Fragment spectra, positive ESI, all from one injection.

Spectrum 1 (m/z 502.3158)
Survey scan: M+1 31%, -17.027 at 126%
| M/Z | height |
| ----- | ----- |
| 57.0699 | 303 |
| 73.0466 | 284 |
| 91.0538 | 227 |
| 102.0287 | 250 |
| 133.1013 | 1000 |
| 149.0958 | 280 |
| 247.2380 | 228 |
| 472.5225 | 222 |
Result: [M+NH4]+ of C29H40O6; best candidate, uncertain: CCCc1ccc(C2OC(C(O)CO)C3OC(c4ccc(CCC)cc4)OC(CCC)C3O2)cc1. (p = 0.57). RT 0.7 min. Collision energy 50.
Peaks: 149.0958: C10H13O+ | 133.1013: C10H13+ | 91.0538: C7H7+ | 57.0699: C4H9+
Structure candidates for C29H40O6 [M+NH4]+, most likely first: CCCc1ccc(C2OC(C(O)CO)C3OC(c4ccc(CCC)cc4)OC(CCC)C3O2)cc1 57% | not listed 43%

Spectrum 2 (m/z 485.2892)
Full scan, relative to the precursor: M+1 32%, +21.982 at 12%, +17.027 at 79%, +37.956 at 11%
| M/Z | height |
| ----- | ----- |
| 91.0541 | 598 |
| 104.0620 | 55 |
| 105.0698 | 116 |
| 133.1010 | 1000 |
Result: [M+H]+ of C29H40O6, probably CCCc1ccc(C2OC(C(O)CO)C3OC(c4ccc(CCC)cc4)OC(CCC)C3O2)cc1. Class: Benzene and substituted derivatives. (p = 0.87). RT 0.7 min. Collision energy 50.
Peaks: 133.1010: C10H13+ | 105.0698: C8H9+ | 91.0541: C7H7+ benzyl/tropylium
Structure candidates for C29H40O6 [M+H]+, most likely first: CCCc1ccc(C2OC(C(O)CO)C3OC(c4ccc(CCC)cc4)OC(CCC)C3O2)cc1 87% | not listed 13%

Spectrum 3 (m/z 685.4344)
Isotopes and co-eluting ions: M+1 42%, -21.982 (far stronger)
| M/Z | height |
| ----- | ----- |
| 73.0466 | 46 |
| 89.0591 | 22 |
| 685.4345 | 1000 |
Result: Ion formula C42H63NaO4P+; adduct and structure open. This ion alone may not settle the call. RT 0.7 min. Collision energy 50.

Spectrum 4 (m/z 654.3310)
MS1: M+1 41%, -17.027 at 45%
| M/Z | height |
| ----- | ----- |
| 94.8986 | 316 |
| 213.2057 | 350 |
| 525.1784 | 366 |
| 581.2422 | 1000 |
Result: [M+NH4]+ of C33H50O8P2; best candidate, uncertain: CC(C)(C)c1ccc(OP2(=O)OCC3(CO2)COP(=O)(Oc2ccc(C(C)(C)C)cc2C(C)(C)C)OC3)c(C(C)(C)C)c1. This scan alone may not settle the call. (p = 0.66). RT 0.7 min. Collision energy 50.
Peaks: 581.2422: C29H43O8P2+ (loss of C4H11N) | 525.1784: C25H35O8P2+ (loss of C8H19N)
Structure candidates for C33H50O8P2 [M+NH4]+, most likely first: CC(C)(C)c1ccc(OP2(=O)OCC3(CO2)COP(=O)(Oc2ccc(C(C)(C)C)cc2C(C)(C)C)OC3)c(C(C)(C)C)c1 66% | not listed 34%

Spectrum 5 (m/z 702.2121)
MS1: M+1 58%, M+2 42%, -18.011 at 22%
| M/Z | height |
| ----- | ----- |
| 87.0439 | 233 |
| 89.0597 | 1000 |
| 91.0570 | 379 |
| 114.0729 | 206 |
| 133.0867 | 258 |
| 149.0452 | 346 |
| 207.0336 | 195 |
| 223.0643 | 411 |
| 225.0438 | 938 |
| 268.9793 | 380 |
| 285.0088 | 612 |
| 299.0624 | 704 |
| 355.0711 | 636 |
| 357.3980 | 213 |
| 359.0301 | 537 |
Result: Likely siloxane background ion. (p = 0.95). RT 0.7 min. Collision energy 50.

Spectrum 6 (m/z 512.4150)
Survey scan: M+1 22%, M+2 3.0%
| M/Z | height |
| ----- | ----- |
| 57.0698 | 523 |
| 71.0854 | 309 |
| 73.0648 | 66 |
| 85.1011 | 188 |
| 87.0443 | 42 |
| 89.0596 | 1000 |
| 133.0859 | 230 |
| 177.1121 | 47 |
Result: [M+NH4]+ of C26H54O8; a weak lead is Dodecylheptaglycol, CCCCCCCCCCCCOCCOCCOCCOCCOCCOCCOCCO or something close to it. Class: Organooxygen compounds. (p = 0.53). RT 0.7 min. Collision energy 50.
Peaks: 177.1121: C8H17O4+ | 133.0859: C6H13O3+ | 89.0596: C4H9O2+ | 87.0443: C4H7O2+ | 85.1011: C6H13+ | 73.0648: C4H9O+ | 71.0854: C5H11+ | 57.0698: C4H9+
Structure candidates for C26H54O8 [M+NH4]+, most likely first: Dodecylheptaglycol, CCCCCCCCCCCCOCCOCCOCCOCCOCCOCCOCCO 53% | not listed 47%

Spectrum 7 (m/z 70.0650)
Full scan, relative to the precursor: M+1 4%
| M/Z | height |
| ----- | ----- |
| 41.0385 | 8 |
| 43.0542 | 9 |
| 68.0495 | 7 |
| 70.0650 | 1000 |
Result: Ion formula C4H8N+; adduct and structure open. May be an in-source fragment. (p = 0.99). RT 0.7 min. Collision energy 50.
Peaks: 70.0650: C4H8N+ precursor | 43.0542: C3H7+ (loss of HCN) | 41.0385: C3H5+ (loss of CH3N)

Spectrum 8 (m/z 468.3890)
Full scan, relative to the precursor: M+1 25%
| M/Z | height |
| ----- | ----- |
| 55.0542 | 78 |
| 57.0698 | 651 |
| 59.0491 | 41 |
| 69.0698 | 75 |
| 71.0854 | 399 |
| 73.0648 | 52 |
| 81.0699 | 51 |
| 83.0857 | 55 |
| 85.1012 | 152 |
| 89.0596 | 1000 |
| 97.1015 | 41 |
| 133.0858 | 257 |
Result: [M+NH4]+ of C24H50O7; a weak lead is Hexaethylene glycol monododecyl ether, CCCCCCCCCCCCOCCOCCOCCOCCOCCOCCO or something close to it. Class: Organooxygen compounds. (p = 0.55). RT 0.7 min. Collision energy 50.
Peaks: 97.1015: C7H13+ | 85.1012: C6H13+ | 83.0857: C6H11+ | 81.0699: C6H9+ | 73.0648: C4H9O+ | 71.0854: C5H11+ | 69.0698: C5H9+ | 59.0491: C3H7O+ | 57.0698: C4H9+ | 55.0542: C4H7+
Structure candidates for C24H50O7 [M+NH4]+, most likely first: Hexaethylene glycol monododecyl ether, CCCCCCCCCCCCOCCOCCOCCOCCOCCOCCO 55% | not listed 45%

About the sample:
Sample origin: Escherichia coli
Instrument: Thermo Orbitrap Exploris 240
Sample: dose: 4x MIC; strain: clinical isolate; material: culture supernatant; time: 2 h
Data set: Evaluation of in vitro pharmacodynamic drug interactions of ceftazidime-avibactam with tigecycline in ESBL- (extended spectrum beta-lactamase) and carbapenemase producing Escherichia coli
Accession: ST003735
